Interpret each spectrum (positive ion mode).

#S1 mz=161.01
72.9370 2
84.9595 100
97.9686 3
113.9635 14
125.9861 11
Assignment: Likely inorganic or metal-containing ion. RT 58 s.

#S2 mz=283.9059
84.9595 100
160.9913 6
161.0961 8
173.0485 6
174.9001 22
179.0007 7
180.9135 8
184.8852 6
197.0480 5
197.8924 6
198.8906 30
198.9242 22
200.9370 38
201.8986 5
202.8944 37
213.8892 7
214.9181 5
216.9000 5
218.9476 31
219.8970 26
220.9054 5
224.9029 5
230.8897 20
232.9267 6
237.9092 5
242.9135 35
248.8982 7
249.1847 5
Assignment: Likely inorganic or metal-containing ion. RT 56 s.

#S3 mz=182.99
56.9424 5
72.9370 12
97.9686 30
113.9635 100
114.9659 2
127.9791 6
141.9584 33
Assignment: Likely inorganic or metal-containing ion. RT 55 s.

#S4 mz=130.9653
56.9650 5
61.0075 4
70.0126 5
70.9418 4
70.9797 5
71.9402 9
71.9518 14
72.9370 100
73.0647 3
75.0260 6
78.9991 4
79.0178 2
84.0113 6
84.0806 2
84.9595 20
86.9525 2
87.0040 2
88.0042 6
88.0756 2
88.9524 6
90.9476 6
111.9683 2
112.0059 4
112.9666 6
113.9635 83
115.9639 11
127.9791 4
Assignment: Reads as iron adduct ion (FeC2H5NO2+). A better scan would help confirm this. RT 56 s.

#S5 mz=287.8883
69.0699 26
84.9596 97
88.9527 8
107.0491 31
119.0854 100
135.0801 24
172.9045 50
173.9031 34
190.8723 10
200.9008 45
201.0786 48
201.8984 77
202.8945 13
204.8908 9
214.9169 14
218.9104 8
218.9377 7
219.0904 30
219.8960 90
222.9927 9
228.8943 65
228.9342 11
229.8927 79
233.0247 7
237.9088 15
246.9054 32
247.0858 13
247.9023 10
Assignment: Likely inorganic or metal-containing ion. RT 57 s.

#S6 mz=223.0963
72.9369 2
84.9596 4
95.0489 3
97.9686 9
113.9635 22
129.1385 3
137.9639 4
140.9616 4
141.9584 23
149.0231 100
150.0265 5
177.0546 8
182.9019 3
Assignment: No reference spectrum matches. Formula: undetermined. RT 56 s.

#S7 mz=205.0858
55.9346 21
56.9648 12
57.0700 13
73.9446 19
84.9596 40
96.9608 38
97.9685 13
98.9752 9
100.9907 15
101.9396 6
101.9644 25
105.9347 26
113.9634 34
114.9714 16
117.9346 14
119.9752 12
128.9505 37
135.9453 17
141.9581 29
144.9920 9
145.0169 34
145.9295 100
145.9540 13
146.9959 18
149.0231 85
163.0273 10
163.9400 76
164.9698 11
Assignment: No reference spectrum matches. Formula: undetermined. By mass alone: 57.0700 C4H9+. RT 56 s.

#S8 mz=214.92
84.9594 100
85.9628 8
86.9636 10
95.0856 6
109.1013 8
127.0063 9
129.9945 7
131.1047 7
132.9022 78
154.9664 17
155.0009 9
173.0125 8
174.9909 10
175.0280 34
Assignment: Likely inorganic or metal-containing ion. RT 56 s.

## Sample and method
The study covers: Bacteria, Fungi
MS platform: Q Exactive Plus
Preparation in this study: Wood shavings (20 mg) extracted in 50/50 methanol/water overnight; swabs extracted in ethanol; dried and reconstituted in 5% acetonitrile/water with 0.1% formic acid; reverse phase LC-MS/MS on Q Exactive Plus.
Method: reverse phase LC-MS/MS, Q Exactive Plus
Material: surface swab extract (ethanol) of wetted wood coupon
Extract: ethanol swab extract
Title: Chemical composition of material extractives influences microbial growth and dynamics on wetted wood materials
Keywords: metabolomics, built environment, wood
